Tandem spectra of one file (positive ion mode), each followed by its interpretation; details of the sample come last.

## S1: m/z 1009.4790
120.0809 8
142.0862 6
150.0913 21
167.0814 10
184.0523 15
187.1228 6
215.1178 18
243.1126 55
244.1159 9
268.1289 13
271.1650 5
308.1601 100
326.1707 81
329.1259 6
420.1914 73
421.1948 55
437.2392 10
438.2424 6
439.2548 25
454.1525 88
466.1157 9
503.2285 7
Small ions: 167.0814 C8H11N2O2+, 150.0913 C9H12NO+, 142.0862 C7H12NO2+, 120.0809 C8H10N+. Observed at 11.2 min.

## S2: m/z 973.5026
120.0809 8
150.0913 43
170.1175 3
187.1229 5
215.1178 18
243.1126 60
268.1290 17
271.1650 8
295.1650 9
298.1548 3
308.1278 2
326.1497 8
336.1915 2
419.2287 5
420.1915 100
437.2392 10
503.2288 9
Small ions: 150.0913 C9H12NO+, 120.0809 C8H10N+. Observed at 11.2 min.

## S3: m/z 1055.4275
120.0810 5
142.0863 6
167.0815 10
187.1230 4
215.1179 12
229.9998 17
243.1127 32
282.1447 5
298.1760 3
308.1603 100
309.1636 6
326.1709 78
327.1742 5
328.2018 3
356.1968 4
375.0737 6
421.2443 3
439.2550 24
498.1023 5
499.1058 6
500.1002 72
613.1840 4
Small ions: 167.0815 C8H11N2O2+, 142.0863 C7H12NO2+, 120.0810 C8H10N+. Observed at 11.3 min.

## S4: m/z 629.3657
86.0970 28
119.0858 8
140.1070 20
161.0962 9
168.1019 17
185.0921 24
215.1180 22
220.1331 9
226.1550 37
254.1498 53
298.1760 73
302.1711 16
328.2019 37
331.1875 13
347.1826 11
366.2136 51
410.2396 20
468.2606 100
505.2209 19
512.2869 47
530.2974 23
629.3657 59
Small ions: 168.1019 C9H14NO2+, 140.1070 C8H14NO+, 119.0858 C9H11+. Observed at 11.3 min.

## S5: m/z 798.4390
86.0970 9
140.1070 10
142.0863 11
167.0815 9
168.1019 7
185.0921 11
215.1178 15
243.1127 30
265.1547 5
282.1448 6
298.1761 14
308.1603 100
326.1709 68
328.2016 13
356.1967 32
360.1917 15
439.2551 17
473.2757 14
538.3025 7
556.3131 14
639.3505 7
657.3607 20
Small ions: 167.0815 C8H11N2O2+, 142.0863 C7H12NO2+, 140.1070 C8H14NO+, 86.0970 C5H12N+. Observed at 11.3 min.

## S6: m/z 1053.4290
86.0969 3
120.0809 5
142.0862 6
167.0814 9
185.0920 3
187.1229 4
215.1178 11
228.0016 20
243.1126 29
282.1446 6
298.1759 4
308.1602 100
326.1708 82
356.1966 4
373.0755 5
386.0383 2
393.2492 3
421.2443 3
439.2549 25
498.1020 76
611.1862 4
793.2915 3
Small ions: 167.0814 C8H11N2O2+, 142.0862 C7H12NO2+. Observed at 11.3 min.

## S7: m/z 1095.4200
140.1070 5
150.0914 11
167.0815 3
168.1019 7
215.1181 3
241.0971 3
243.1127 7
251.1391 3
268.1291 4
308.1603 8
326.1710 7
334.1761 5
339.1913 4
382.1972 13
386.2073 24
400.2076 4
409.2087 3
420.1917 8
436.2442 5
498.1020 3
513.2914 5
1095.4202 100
Small ions: 167.0815 C8H11N2O2+, 150.0914 C9H12NO+, 140.1070 C8H14NO+. Observed at 11.4 min.

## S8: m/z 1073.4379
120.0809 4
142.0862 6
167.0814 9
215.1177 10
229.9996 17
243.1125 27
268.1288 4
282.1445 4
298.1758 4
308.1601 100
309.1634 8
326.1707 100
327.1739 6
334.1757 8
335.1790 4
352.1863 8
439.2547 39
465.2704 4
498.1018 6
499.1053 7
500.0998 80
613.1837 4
Small ions: 167.0814 C8H11N2O2+, 142.0862 C7H12NO2+. Observed at 11.5 min.

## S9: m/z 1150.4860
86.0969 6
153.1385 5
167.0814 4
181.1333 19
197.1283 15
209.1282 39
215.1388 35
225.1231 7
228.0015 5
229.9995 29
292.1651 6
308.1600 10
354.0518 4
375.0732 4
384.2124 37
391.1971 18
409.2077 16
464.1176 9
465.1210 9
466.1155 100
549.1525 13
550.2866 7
Small ions: 153.1385 C9H17N2+, 86.0969 C5H12N+. Observed at 11.5 min.

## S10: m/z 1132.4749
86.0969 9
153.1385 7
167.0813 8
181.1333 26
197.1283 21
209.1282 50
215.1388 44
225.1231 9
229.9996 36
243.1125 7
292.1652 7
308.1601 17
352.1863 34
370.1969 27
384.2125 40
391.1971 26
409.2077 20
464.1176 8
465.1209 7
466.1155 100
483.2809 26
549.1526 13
Small ions: 167.0813 C8H11N2O2+, 153.1385 C9H17N2+, 86.0969 C5H12N+. Observed at 11.6 min.

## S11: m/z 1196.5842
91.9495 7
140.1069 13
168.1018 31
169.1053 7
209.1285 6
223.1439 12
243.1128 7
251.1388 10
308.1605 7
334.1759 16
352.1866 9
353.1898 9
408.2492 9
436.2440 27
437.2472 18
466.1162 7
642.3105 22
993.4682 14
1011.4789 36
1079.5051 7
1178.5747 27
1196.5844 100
Neutral losses: H2O to 1178.5747. Small ions: 140.1069 C8H14NO+. Observed at 11.7 min.

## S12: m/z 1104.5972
86.0969 4 C5H12N+
140.1069 34 C8H14NO+
150.0912 44 C9H12NO+
153.1385 4
168.1018 77 C9H14NO2+
181.1334 14 C10H17N2O+
209.1283 41 C11H17N2O2+
223.1439 38 C12H19N2O2+
241.1544 13 C12H21N2O3+
251.1387 30 C13H19N2O3+
274.1434 4
292.1652 11 C15H22N3O3+
295.1649 4
334.1758 24 C17H24N3O4+
352.1863 4 C17H26N3O5+
386.2071 100 C21H28N3O4+
408.2489 23 C21H34N3O5+
417.2129 12
436.2439 74 C22H34N3O6+
469.2442 24
602.3181 3
651.3497 4
Tentative composition C56H82N9O14+. Estimated probability 0.57. Observed at 11.7 min.

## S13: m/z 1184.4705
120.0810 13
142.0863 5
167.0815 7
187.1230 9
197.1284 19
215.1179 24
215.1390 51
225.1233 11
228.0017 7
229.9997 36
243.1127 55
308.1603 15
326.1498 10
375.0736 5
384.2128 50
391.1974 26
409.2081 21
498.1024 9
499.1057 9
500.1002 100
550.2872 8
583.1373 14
Small ions: 167.0815 C8H11N2O2+, 120.0810 C8H10N+. Observed at 11.7 min.

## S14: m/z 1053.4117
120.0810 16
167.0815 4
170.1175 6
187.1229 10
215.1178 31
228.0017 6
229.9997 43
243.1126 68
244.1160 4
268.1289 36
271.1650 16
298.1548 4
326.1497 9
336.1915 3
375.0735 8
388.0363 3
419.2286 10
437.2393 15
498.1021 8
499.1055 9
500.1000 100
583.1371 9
Small ions: 170.1175 C9H16NO2+, 120.0810 C8H10N+. Possible markers: 120.0810 (phenylalanine immonium). Observed at 11.9 min.

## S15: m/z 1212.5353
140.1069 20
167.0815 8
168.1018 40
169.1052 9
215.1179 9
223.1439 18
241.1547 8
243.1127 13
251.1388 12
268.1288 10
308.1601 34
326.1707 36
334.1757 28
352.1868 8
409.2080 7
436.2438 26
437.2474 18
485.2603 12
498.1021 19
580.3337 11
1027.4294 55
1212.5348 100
Small ions: 167.0815 C8H11N2O2+, 140.1069 C8H14NO+. Observed at 12.5 min.

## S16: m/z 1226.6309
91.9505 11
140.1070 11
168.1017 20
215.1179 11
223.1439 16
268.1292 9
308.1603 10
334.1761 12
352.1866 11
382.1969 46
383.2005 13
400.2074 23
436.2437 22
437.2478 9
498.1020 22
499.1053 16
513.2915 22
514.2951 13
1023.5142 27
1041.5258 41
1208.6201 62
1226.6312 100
Neutral losses: H2O to 1208.6201. Small ions: 140.1070 C8H14NO+. Observed at 12.8 min.

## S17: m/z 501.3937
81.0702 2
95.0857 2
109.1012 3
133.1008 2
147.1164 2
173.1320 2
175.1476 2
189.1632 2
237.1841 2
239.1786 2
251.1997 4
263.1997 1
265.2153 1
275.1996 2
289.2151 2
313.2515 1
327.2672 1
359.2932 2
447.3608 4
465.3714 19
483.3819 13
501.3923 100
Ion formula C32H53O4+; adduct and structure open. Observed at 13.1 min.

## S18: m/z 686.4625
79.0548 26 C6H7+
91.0547 24 C7H7+
93.0703 28 C7H9+
105.0702 17 C8H9+
107.0858 21 C8H11+
117.0700 30 C9H9+
119.0857 34 C9H11+
121.1013 43 C9H13+
131.0855 34 C10H11+
133.1012 36 C10H13+
145.1011 19 C11H13+
147.0803 35 C10H11O+
149.0960 40 C10H13O+
161.0960 47 C11H13O+
165.0909 100 C10H13O2+
171.1167 17 C13H15+
177.0909 23 C11H13O2+
179.1065 17 C11H15O2+
215.1429 18 C15H19O+
281.1897 18 C20H25O+
299.2003 39 C20H27O2+
317.2108 46 C20H29O3+
Tentative composition C40H64NO8+. Estimated probability 0.61. Observed at 13.3 min.

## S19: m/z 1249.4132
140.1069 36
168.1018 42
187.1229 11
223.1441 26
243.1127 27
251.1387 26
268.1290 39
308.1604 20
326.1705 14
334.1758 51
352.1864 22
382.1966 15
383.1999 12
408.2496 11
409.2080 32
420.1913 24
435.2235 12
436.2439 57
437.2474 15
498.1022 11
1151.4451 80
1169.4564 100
Neutral losses: SO3 to 1169.4564. Small ions: 140.1069 C8H14NO+. Observed at 13.3 min.

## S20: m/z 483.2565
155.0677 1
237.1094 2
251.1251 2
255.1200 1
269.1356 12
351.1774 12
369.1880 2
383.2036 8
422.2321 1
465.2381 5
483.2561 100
Tentative formulas, best first: C23H40NaO9+, score 0.52. Top candidate: [M+Na]+ of C23H40O9. Under C23H40NaO9+: fragment formulas: 383.2036 C18H32NaO7+, 369.1880 C17H30NaO7+, 351.1774 C17H28NaO6+, 269.1356 C12H22NaO5+, 255.1200 C11H20NaO5+, 251.1251 C12H20NaO4+, 237.1094 C11H18NaO4+, 155.0677 C6H12NaO3+. Observed at 13.3 min.

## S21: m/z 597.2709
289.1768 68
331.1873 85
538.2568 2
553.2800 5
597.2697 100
Tentative formulas, best first: C34H37N4O6+, score 0.28. Observed at 13.6 min.

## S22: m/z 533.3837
79.0547 7 C6H7+
81.0703 12 C6H9+
93.0702 12 C7H9+
95.0858 16 C7H11+
105.0700 8 C8H9+
107.0856 13 C8H11+
109.1013 10 C8H13+
119.0855 8 C9H11+
121.1011 19 C9H13+
125.0960 8 C8H13O+
133.1010 20 C10H13+
135.1166 18 C10H15+
143.0700 11 C7H11O3+
147.1165 30 C11H15+
161.0957 8 C11H13O+
189.1633 13 C14H21+
203.1426 8 C14H19O+
203.1790 12 C15H23+
213.1632 23 C16H21+
231.1738 29 C16H23O+
249.1843 100 C16H25O2+
267.1948 16 C16H27O3+
Tentative composition C32H53O6+. Estimated probability 0.87. Observed at 13.7 min.

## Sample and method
Species: Cyanobacteria
Instrument: Q Exactive
Preparation in this study: Crude extract, SPE fractions and purified compound analysed by UHR-MS/MS on a Q Exactive at 140k resolution.
This injection: method: Q Exactive, 140k resolution
Project: MS/MS screening of Rivulariapeptolide Extracts
Accession: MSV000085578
